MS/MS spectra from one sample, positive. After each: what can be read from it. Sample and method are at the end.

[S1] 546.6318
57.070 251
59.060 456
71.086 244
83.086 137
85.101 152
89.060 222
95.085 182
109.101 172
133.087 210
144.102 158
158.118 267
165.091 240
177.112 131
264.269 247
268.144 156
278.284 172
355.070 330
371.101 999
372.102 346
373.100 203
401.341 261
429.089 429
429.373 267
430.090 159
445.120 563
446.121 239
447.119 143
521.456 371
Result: By mass alone: 165.091 C10H13O2+, 158.118 C8H16NO2+, 144.102 C7H14NO2+, 109.101 C8H13+, 95.085 C7H11+, 89.060 C4H9O2+, 85.101 C6H13+, 83.086 C6H11+, 71.086 C5H11+, 59.060 C2H7N2+, 57.070 C4H9+. Commonly read as 89.060 (polyethylene glycol unit), though other structures fit. Elutes at 918 s.

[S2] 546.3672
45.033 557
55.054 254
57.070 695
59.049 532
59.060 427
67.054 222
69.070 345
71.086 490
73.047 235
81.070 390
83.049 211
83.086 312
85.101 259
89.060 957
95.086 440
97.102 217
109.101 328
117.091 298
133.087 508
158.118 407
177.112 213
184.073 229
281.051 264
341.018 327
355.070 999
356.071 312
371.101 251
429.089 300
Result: By mass alone: 158.118 C8H16NO2+, 117.091 C6H13O2+, 109.101 C8H13+, 97.102 C7H13+, 95.086 C7H11+, 89.060 C4H9O2+, 85.101 C6H13+, 83.086 C6H11+, 83.049 C5H7O+, 81.070 C6H9+, 71.086 C5H11+, 69.070 C5H9+, 67.054 C5H7+, 59.049 C3H7O+, 57.070 C4H9+, 55.054 C4H7+, 45.033 C2H5O+. Commonly read as 89.060 (polyethylene glycol unit), though other structures fit. Elutes at 918 s.

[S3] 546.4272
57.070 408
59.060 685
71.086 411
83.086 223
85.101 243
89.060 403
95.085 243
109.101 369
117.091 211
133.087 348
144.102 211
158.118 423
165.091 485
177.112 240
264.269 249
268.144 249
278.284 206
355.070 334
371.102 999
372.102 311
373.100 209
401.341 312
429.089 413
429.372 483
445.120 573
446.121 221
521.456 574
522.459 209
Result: By mass alone: 165.091 C10H13O2+, 158.118 C8H16NO2+, 144.102 C7H14NO2+, 117.091 C6H13O2+, 109.101 C8H13+, 95.085 C7H11+, 89.060 C4H9O2+, 85.101 C6H13+, 83.086 C6H11+, 71.086 C5H11+, 59.060 C2H7N2+, 57.070 C4H9+. Commonly read as 89.060 (polyethylene glycol unit), though other structures fit. Elutes at 918 s.

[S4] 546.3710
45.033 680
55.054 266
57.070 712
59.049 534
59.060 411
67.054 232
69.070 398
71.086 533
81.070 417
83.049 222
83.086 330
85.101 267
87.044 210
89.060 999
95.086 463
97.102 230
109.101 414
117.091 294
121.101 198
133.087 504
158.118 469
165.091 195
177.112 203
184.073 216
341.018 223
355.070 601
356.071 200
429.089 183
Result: By mass alone: 165.091 C10H13O2+, 158.118 C8H16NO2+, 121.101 C9H13+, 117.091 C6H13O2+, 109.101 C8H13+, 97.102 C7H13+, 95.086 C7H11+, 89.060 C4H9O2+, 87.044 C4H7O2+, 85.101 C6H13+, 83.086 C6H11+, 83.049 C5H7O+, 81.070 C6H9+, 71.086 C5H11+, 69.070 C5H9+, 67.054 C5H7+, 59.049 C3H7O+, 57.070 C4H9+, 55.054 C4H7+, 45.033 C2H5O+. Commonly read as 89.060 (polyethylene glycol unit), though other structures fit. Elutes at 919 s.

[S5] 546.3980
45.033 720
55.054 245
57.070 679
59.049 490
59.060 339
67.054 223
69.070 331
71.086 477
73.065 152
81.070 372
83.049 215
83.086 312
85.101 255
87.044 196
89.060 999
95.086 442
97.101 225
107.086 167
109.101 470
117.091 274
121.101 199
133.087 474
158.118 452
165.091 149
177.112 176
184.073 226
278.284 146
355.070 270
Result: By mass alone: 165.091 C10H13O2+, 158.118 C8H16NO2+, 121.101 C9H13+, 117.091 C6H13O2+, 109.101 C8H13+, 107.086 C8H11+, 97.101 C7H13+, 95.086 C7H11+, 89.060 C4H9O2+, 87.044 C4H7O2+, 85.101 C6H13+, 83.086 C6H11+, 83.049 C5H7O+, 81.070 C6H9+, 73.065 C4H9O+, 71.086 C5H11+, 69.070 C5H9+, 67.054 C5H7+, 59.049 C3H7O+, 57.070 C4H9+, 55.054 C4H7+, 45.033 C2H5O+. Commonly read as 89.060 (polyethylene glycol unit), though other structures fit. Elutes at 919 s.

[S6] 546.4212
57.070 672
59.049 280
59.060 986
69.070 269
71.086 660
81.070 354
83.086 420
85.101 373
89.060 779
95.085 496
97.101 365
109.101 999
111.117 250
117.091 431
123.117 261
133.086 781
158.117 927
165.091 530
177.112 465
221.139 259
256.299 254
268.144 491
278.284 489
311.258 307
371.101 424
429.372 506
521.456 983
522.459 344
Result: By mass alone: 158.117 C8H16NO2+, 123.117 C9H15+, 117.091 C6H13O2+, 111.117 C8H15+, 109.101 C8H13+, 97.101 C7H13+, 95.085 C7H11+, 89.060 C4H9O2+, 85.101 C6H13+, 83.086 C6H11+, 81.070 C6H9+, 71.086 C5H11+, 69.070 C5H9+, 59.060 C2H7N2+, 59.049 C3H7O+, 57.070 C4H9+. Commonly read as 89.060 (polyethylene glycol unit), though other structures fit. Elutes at 920 s.

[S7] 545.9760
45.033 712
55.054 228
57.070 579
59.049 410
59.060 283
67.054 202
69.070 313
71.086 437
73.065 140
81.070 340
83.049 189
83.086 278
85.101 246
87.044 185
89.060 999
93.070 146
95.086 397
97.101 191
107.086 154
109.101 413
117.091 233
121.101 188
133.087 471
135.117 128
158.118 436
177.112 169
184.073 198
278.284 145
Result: Candidate ion formulas, none certain: C14H13NO20P+ (84% of fragment height). By mass alone: 158.118 C8H16NO2+, 135.117 C10H15+, 121.101 C9H13+, 117.091 C6H13O2+, 109.101 C8H13+, 107.086 C8H11+, 97.101 C7H13+, 95.086 C7H11+, 93.070 C7H9+, 89.060 C4H9O2+, 87.044 C4H7O2+, 85.101 C6H13+, 83.086 C6H11+, 83.049 C5H7O+, 81.070 C6H9+, 73.065 C4H9O+, 71.086 C5H11+, 69.070 C5H9+, 67.054 C5H7+, 59.049 C3H7O+, 57.070 C4H9+, 55.054 C4H7+, 45.033 C2H5O+. Commonly read as 89.060 (polyethylene glycol unit), though other structures fit. Elutes at 920 s.

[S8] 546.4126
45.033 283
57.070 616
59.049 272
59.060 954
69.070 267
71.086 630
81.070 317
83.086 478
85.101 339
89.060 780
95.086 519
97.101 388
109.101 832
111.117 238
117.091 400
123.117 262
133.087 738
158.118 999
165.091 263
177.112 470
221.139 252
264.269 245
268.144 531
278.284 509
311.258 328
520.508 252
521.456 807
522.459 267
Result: By mass alone: 158.118 C8H16NO2+, 123.117 C9H15+, 117.091 C6H13O2+, 111.117 C8H15+, 109.101 C8H13+, 97.101 C7H13+, 95.086 C7H11+, 89.060 C4H9O2+, 85.101 C6H13+, 83.086 C6H11+, 81.070 C6H9+, 71.086 C5H11+, 69.070 C5H9+, 59.060 C2H7N2+, 59.049 C3H7O+, 57.070 C4H9+, 45.033 C2H5O+. Commonly read as 89.060 (polyethylene glycol unit), though other structures fit. Elutes at 921 s.

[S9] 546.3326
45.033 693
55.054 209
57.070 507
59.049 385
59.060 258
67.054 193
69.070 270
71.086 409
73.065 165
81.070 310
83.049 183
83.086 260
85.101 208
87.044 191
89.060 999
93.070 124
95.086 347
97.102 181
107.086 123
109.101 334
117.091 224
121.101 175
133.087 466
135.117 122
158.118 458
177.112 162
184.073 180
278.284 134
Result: By mass alone: 158.118 C8H16NO2+, 135.117 C10H15+, 121.101 C9H13+, 117.091 C6H13O2+, 109.101 C8H13+, 107.086 C8H11+, 97.102 C7H13+, 95.086 C7H11+, 93.070 C7H9+, 89.060 C4H9O2+, 87.044 C4H7O2+, 85.101 C6H13+, 83.086 C6H11+, 83.049 C5H7O+, 81.070 C6H9+, 73.065 C4H9O+, 71.086 C5H11+, 69.070 C5H9+, 67.054 C5H7+, 59.049 C3H7O+, 57.070 C4H9+, 55.054 C4H7+, 45.033 C2H5O+. Commonly read as 89.060 (polyethylene glycol unit), though other structures fit. Elutes at 921 s.

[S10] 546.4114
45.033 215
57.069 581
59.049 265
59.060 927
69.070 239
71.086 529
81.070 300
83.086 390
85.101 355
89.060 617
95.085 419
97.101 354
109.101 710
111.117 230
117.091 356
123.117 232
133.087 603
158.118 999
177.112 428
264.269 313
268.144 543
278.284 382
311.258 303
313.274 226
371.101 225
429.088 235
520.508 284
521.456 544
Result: By mass alone: 158.118 C8H16NO2+, 123.117 C9H15+, 117.091 C6H13O2+, 111.117 C8H15+, 109.101 C8H13+, 97.101 C7H13+, 95.085 C7H11+, 89.060 C4H9O2+, 85.101 C6H13+, 83.086 C6H11+, 81.070 C6H9+, 71.086 C5H11+, 69.070 C5H9+, 59.060 C2H7N2+, 59.049 C3H7O+, 57.069 C4H9+, 45.033 C2H5O+. Commonly read as 89.060 (polyethylene glycol unit), though other structures fit. Elutes at 922 s.

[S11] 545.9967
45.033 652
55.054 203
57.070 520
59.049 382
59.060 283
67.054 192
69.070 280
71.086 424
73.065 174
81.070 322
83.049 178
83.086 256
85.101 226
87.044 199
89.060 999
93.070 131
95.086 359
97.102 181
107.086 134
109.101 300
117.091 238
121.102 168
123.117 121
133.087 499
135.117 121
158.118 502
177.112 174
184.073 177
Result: Candidate ion formulas, none certain: C16H13NNaO19+ (89% of fragment height). By mass alone: 158.118 C8H16NO2+, 135.117 C10H15+, 123.117 C9H15+, 121.102 C9H13+, 117.091 C6H13O2+, 109.101 C8H13+, 107.086 C8H11+, 97.102 C7H13+, 95.086 C7H11+, 93.070 C7H9+, 89.060 C4H9O2+, 87.044 C4H7O2+, 85.101 C6H13+, 83.086 C6H11+, 83.049 C5H7O+, 81.070 C6H9+, 73.065 C4H9O+, 71.086 C5H11+, 69.070 C5H9+, 67.054 C5H7+, 59.049 C3H7O+, 57.070 C4H9+, 55.054 C4H7+, 45.033 C2H5O+. Commonly read as 89.060 (polyethylene glycol unit), though other structures fit. Elutes at 922 s.

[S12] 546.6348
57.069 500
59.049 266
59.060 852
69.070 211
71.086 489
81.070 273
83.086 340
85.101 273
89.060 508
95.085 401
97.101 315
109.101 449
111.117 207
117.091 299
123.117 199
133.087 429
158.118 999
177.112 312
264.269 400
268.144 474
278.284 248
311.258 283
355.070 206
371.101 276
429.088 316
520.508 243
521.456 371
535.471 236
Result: By mass alone: 158.118 C8H16NO2+, 123.117 C9H15+, 117.091 C6H13O2+, 111.117 C8H15+, 109.101 C8H13+, 97.101 C7H13+, 95.085 C7H11+, 89.060 C4H9O2+, 85.101 C6H13+, 83.086 C6H11+, 81.070 C6H9+, 71.086 C5H11+, 69.070 C5H9+, 59.060 C2H7N2+, 59.049 C3H7O+, 57.069 C4H9+. Commonly read as 89.060 (polyethylene glycol unit), though other structures fit. Elutes at 922 s.

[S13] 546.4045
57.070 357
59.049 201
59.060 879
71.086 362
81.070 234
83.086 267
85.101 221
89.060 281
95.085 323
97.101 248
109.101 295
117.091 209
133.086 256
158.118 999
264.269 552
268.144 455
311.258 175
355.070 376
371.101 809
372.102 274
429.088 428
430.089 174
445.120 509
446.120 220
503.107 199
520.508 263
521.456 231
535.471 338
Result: By mass alone: 158.118 C8H16NO2+, 117.091 C6H13O2+, 109.101 C8H13+, 97.101 C7H13+, 95.085 C7H11+, 89.060 C4H9O2+, 85.101 C6H13+, 83.086 C6H11+, 81.070 C6H9+, 71.086 C5H11+, 59.060 C2H7N2+, 59.049 C3H7O+, 57.070 C4H9+. Commonly read as 89.060 (polyethylene glycol unit), though other structures fit. Elutes at 924 s.

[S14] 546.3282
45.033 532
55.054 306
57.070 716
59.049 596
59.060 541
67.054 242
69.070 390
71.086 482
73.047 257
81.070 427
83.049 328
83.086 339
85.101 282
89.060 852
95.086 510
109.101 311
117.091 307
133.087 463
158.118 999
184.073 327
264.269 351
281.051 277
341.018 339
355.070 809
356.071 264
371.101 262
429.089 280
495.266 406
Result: By mass alone: 158.118 C8H16NO2+, 117.091 C6H13O2+, 109.101 C8H13+, 95.086 C7H11+, 89.060 C4H9O2+, 85.101 C6H13+, 83.086 C6H11+, 83.049 C5H7O+, 81.070 C6H9+, 71.086 C5H11+, 69.070 C5H9+, 67.054 C5H7+, 59.060 C2H7N2+, 59.049 C3H7O+, 57.070 C4H9+, 55.054 C4H7+, 45.033 C2H5O+. Commonly read as 89.060 (polyethylene glycol unit), though other structures fit. Elutes at 924 s.

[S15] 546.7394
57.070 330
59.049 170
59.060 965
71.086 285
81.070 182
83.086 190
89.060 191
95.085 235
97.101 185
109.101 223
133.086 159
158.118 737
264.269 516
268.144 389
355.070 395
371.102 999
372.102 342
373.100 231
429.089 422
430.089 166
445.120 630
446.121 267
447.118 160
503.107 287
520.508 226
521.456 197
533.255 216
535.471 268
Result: By mass alone: 158.118 C8H16NO2+, 109.101 C8H13+, 97.101 C7H13+, 95.085 C7H11+, 89.060 C4H9O2+, 83.086 C6H11+, 81.070 C6H9+, 71.086 C5H11+, 59.060 C2H7N2+, 59.049 C3H7O+, 57.070 C4H9+. Commonly read as 89.060 (polyethylene glycol unit), though other structures fit. Elutes at 925 s.

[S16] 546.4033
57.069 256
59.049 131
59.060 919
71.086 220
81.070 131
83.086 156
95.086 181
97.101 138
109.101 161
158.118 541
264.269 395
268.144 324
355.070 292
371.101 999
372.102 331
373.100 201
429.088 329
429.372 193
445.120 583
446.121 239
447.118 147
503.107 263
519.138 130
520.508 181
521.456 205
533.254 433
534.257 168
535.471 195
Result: By mass alone: 158.118 C8H16NO2+, 109.101 C8H13+, 97.101 C7H13+, 95.086 C7H11+, 83.086 C6H11+, 81.070 C6H9+, 71.086 C5H11+, 59.060 C2H7N2+, 59.049 C3H7O+, 57.069 C4H9+. Elutes at 925 s.

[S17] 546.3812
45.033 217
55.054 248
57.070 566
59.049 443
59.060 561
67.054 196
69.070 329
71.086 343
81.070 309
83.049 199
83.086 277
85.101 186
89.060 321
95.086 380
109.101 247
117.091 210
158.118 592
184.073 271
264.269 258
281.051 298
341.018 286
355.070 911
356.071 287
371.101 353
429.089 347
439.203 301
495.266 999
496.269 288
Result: By mass alone: 158.118 C8H16NO2+, 117.091 C6H13O2+, 109.101 C8H13+, 95.086 C7H11+, 89.060 C4H9O2+, 85.101 C6H13+, 83.086 C6H11+, 83.049 C5H7O+, 81.070 C6H9+, 71.086 C5H11+, 69.070 C5H9+, 67.054 C5H7+, 59.060 C2H7N2+, 59.049 C3H7O+, 57.070 C4H9+, 55.054 C4H7+, 45.033 C2H5O+. Commonly read as 89.060 (polyethylene glycol unit), though other structures fit. Elutes at 926 s.

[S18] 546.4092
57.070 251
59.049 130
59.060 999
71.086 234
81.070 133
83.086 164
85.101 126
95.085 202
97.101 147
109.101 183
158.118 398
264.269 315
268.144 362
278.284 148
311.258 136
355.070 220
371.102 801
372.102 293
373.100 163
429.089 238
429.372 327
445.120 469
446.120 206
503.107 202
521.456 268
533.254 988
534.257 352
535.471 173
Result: By mass alone: 158.118 C8H16NO2+, 109.101 C8H13+, 97.101 C7H13+, 95.085 C7H11+, 85.101 C6H13+, 83.086 C6H11+, 81.070 C6H9+, 71.086 C5H11+, 59.060 C2H7N2+, 59.049 C3H7O+, 57.070 C4H9+. Elutes at 926 s.

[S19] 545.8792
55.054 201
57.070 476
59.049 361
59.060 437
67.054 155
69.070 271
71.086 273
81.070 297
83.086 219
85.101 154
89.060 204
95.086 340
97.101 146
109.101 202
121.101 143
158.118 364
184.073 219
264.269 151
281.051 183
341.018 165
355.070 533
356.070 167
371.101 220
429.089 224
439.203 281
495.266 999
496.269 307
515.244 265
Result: By mass alone: 158.118 C8H16NO2+, 121.101 C9H13+, 109.101 C8H13+, 97.101 C7H13+, 95.086 C7H11+, 89.060 C4H9O2+, 85.101 C6H13+, 83.086 C6H11+, 81.070 C6H9+, 71.086 C5H11+, 69.070 C5H9+, 67.054 C5H7+, 59.060 C2H7N2+, 59.049 C3H7O+, 57.070 C4H9+, 55.054 C4H7+. Commonly read as 89.060 (polyethylene glycol unit), though other structures fit. Elutes at 926 s.

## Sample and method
Organism listed for the study: Water
This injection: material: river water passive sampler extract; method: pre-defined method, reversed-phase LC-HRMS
